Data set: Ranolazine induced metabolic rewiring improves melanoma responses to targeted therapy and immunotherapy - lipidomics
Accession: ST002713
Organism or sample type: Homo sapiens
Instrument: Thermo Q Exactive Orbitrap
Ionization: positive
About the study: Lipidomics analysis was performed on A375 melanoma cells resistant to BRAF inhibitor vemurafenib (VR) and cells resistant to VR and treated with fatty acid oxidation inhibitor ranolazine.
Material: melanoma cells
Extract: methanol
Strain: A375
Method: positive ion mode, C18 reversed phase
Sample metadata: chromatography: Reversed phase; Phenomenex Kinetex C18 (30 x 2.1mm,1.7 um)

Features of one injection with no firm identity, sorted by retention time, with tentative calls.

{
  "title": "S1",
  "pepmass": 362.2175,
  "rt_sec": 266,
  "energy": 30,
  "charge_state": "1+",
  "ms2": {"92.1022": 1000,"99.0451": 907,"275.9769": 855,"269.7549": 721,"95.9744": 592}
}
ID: Ion formula probably C17H32NO7+. This scan alone may not settle the call. Much of the strong signal is not assigned to this ion.

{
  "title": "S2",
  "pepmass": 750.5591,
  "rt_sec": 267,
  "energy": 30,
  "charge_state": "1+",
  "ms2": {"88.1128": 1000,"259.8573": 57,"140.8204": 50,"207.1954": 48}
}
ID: Fragments with one fitting formula: 88.1128 C5H14N+. Candidate ion formulas, none certain: C47H77NO4P+, score 0.10.

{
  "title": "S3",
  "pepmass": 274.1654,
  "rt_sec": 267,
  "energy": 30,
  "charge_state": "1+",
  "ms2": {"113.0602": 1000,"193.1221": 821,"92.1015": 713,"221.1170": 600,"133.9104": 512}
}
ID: Composition C13H24NO5+; not identified further. This scan alone may not settle the call. The spectrum may be mixed.

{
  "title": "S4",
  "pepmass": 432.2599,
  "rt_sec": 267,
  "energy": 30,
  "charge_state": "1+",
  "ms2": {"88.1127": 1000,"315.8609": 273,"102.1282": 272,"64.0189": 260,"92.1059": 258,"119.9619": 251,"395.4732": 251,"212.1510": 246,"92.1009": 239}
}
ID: Fragments with one fitting formula: 102.1282 C6H16N+, 88.1127 C5H14N+, 64.0189 C4H2N+. The spectrum may be mixed.

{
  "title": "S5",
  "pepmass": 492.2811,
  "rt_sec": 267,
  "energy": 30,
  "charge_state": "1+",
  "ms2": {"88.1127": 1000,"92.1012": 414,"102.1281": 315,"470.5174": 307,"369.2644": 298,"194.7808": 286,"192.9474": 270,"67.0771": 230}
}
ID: Fragments with one fitting formula: 102.1281 C6H16N+, 88.1127 C5H14N+. The spectrum may be mixed.

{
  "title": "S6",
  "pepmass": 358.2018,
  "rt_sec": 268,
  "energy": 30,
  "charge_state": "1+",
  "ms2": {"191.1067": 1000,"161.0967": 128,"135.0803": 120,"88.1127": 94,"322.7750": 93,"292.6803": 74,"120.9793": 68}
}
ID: Composition C21H28NO4+; not identified further. This scan alone may not settle the call.

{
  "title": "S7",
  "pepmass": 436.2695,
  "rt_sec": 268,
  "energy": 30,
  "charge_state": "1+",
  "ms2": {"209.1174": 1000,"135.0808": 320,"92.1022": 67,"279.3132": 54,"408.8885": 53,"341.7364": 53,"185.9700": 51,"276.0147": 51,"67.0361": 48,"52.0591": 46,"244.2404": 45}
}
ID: Ion formula probably C24H38NO6+. This ion alone may not settle the call.

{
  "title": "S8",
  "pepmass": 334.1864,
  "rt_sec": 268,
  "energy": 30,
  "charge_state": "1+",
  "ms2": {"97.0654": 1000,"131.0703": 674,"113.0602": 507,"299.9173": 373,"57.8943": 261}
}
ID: Ion C15H28NO7+, likely [M+NH4]+ of C15H24O7; structure open. This scan alone may not settle the call. Estimated probability 0.75.
Peaks:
- 131.0703 C6H11O3+
- 113.0602 C6H9O2+
- 97.0654 C6H9O+

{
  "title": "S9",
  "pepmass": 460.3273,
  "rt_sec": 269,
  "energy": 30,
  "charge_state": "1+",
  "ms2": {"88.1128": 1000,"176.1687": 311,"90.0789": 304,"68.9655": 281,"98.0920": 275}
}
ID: Ion formula probably C24H46NO7+. Much of the strong signal is not assigned to this ion. The spectrum may be mixed.

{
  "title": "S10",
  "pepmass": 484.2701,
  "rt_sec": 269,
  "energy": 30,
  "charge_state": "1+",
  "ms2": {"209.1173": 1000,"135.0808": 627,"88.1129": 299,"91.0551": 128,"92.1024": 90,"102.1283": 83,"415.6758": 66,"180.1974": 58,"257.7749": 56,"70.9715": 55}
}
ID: Ion formula probably C28H38NO6+. This ion alone may not settle the call. Estimated probability 0.82.
Peaks:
- 135.0808 C9H11O+
- 102.1283 C6H16N+
- 91.0551 C7H7+
- 88.1129 C5H14N+

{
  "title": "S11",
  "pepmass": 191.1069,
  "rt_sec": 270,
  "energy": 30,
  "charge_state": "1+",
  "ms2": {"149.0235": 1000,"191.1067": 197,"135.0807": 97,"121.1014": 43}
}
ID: Composition C12H15O2+; not identified further. This ion alone may not settle the call. Much of the strong signal is not assigned to this ion. The spectrum may be mixed.

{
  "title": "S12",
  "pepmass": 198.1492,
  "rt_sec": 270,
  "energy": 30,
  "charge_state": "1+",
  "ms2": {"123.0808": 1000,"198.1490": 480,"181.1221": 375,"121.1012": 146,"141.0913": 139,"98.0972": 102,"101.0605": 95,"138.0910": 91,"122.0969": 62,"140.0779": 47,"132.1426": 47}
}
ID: Ion C11H20NO2+, likely [M+H]+ of C11H19NO2; structure open. Estimated probability 0.87.
Peaks:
- 198.1490 precursor
- 141.0913 C8H13O2+ (loss of C3H7N)
- 123.0808 C8H11O+ (loss of C3H9NO)
- 122.0969 C8H12N+ (loss of C3H8O2)
- 121.1012 C9H13+ (loss of C2H7NO2)
- 101.0605 C5H9O2+ (loss of C6H11N)
- 98.0972 C6H12N+ (loss of C5H8O2)

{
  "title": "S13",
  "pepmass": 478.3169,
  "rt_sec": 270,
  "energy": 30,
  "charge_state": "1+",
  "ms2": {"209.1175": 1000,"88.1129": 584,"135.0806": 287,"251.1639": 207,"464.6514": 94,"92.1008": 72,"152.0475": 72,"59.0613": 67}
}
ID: Ion formula probably C27H44NO6+. Likely class: Benzene and substituted derivatives. Estimated probability 0.81.
Peaks:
- 209.1175 C12H17O3+
- 135.0806 C9H11O+

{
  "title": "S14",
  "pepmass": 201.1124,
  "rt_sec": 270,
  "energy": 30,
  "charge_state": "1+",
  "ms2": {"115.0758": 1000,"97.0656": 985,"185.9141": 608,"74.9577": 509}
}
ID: Ion formula probably C10H17O4+. Estimated probability 0.89. The spectrum may be mixed.
Possible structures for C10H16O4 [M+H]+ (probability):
- O-Isocrotonyl-3-hydroxyhexanoic acid, CC=CC(=O)OC(CCC)CC(=O)O: 7%
- O-(Z)-2-Hexenoyl-3-hydroxybutyric acid, CCCC=CC(=O)OC(C)CC(=O)O: 4%
- none of these: 89%
Peaks:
- 115.0758 C6H11O2+ (loss of C4H6O2)
- 97.0656 C6H9O+ (loss of C4H8O3)

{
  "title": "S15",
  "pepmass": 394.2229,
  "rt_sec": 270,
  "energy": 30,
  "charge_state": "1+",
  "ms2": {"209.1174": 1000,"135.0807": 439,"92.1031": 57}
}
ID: [M+NH4]+ of C21H28O6; best candidate, uncertain: Bisphenol A bis(2,3-dihydroxypropyl) ether, CC(C)(c1ccc(OCC(O)CO)cc1)c1ccc(OCC(O)CO)cc1.
